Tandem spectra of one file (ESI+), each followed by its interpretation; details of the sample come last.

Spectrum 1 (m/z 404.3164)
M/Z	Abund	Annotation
120.081	9999	C8H10N+
121.085	1226
131.052	707
166.087	1987	C9H12NO2+
283.259	407
Call: [M+H]+ of C25H41NO3; a weak lead is Phe-C16:0, CCCCCCCCCCCCCCCC(=O)NC(Cc1ccccc1)C(=O)O or something close to it. Class: Carboxylic acids and derivatives. Retention 8.8 min.
Chance of each structure for C25H41NO3 [M+H]+: Phe-C16:0, CCCCCCCCCCCCCCCC(=O)NC(Cc1ccccc1)C(=O)O: 33%; other: 67%

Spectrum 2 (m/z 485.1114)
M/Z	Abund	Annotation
93.069	438
109.105	544
121.102	438
123.041	453
133.100	594
153.127	1612	C10H17O+
165.051	448
171.141	574
179.181	534
263.047	5009
319.111	6635
320.113	1058
375.173	9999
376.178	1688
393.183	574
431.242	720
451.301	786
485.118	539
Call: Ion formula probably C23H21F3N2NaO3S+. Another ion of the same compound would help confirm this. Retention 8.4 min.

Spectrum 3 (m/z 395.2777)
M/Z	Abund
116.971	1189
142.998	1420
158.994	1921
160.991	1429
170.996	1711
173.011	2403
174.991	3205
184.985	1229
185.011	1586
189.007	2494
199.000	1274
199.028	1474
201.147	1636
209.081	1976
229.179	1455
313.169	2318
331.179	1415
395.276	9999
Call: By mass alone: 142.998 C5H3O5+. Retention 8.9 min.

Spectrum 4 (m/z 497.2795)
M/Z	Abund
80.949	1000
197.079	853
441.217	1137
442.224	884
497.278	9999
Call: Ion formula probably C32H37N2O3+. This scan alone may not settle the call. Retention 8.5 min.

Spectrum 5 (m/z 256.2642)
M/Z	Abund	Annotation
74.061	339
88.077	422	C4H10NO+
93.072	175
100.078	175
102.091	1039	C5H12NO+
116.107	359	C6H14NO+
144.139	212	C8H18NO+
256.264	9999	precursor
Call: Likely Palmitamide, CCCCCCCCCCCCCCCC(N)=O or a close isomer (C16H33NO, [M+H]+). Class: Fatty Acyls. Retention 8.3 min.
Chance of each structure for C16H33NO [M+H]+: Palmitamide, CCCCCCCCCCCCCCCC(N)=O: 73%; other: 27%

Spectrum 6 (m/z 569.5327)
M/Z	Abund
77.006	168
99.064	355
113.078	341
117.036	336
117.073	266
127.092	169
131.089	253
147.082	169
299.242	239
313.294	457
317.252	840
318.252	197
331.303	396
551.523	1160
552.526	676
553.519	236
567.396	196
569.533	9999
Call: Losses from the precursor: H2O to 551.523. Retention 8.9 min.

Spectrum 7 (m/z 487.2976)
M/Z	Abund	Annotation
135.116	407	C10H15+
171.142	461
263.047	4155	C13H12O4P+
264.052	688
319.110	5908	C17H20O4P+
320.114	1554
375.172	9999	C21H28O4P+
376.179	1629
431.233	1351
485.115	1708
Call: [M+H]+ of C29H43O4P; best candidate, uncertain: CC(C)(C)c1cc2c(c(C(C)(C)C)c1)OP(=O)(O)Oc1c(cc(C(C)(C)C)cc1C(C)(C)C)C2. Class: Organic phosphoric acids and derivatives. Retention 8.3 min.
Chance of each structure for C29H43O4P [M+H]+: CC(C)(C)c1cc2c(c(C(C)(C)C)c1)OP(=O)(O)Oc1c(cc(C(C)(C)C)cc1C(C)(C)C)C2: 52%; CC(C)(C)c1ccc2c(C(C)(C)C)c1Cc1c(C(C)(C)C)ccc(c1C(C)(C)C)OP(=O)(O)O2: 4%; COP1(=O)Oc2c(cc(C(C)(C)C)cc2C(C)(C)C)-c2cc(C(C)(C)C)cc(C(C)(C)C)c2O1: 4%; CC(C)(C)c1cc2c(c(C(C)(C)C)c1)Cc1c(cc(C(C)(C)C)cc1C(C)(C)C)OP(=O)(O)O2: 4%; other: 36%

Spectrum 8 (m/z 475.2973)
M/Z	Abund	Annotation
91.055	579	C7H7+
251.047	9999	C12H12O4P+
252.051	1972
307.109	8915	C16H20O4P+
308.115	1363
309.120	417
363.173	9023	C20H28O4P+
364.172	1538
419.241	740
473.349	1005
Call: Ion C28H44O4P+, likely [M+H]+ of C28H43O4P; structure open. Class: Organic phosphoric acids and derivatives. Retention 8.5 min.
Chance of each structure for C28H43O4P [M+H]+: bis(2,4-ditert-butylphenyl) hydrogen phosphate, CC(C)(C)c1ccc(OP(=O)(O)Oc2ccc(C(C)(C)C)cc2C(C)(C)C)c(C(C)(C)C)c1: 30%; bis(2,6-ditert-butylphenyl) hydrogen phosphate, CC(C)(C)c1cccc(C(C)(C)C)c1OP(=O)(O)Oc1c(C(C)(C)C)cccc1C(C)(C)C: 7%; CC(C)(C)CC(C)(C)c1ccc(OP(=O)(O)Oc2ccc(C(C)(C)CC(C)(C)C)cc2)cc1: 4%; bis(3,5-ditert-butylphenyl) hydrogen phosphate, CC(C)(C)c1cc(OP(=O)(O)Oc2cc(C(C)(C)C)cc(C(C)(C)C)c2)cc(C(C)(C)C)c1: 3%; other: 56%

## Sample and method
Species: Homo sapiens
Mass spectrometer: maXis
Preparation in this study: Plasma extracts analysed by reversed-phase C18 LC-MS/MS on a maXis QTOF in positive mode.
Material: blood plasma
Method: C18 reversed phase, positive mode, maXis QTOF
Dataset: ONR - Human-Plasma - QTOF
Tags: human, plasma
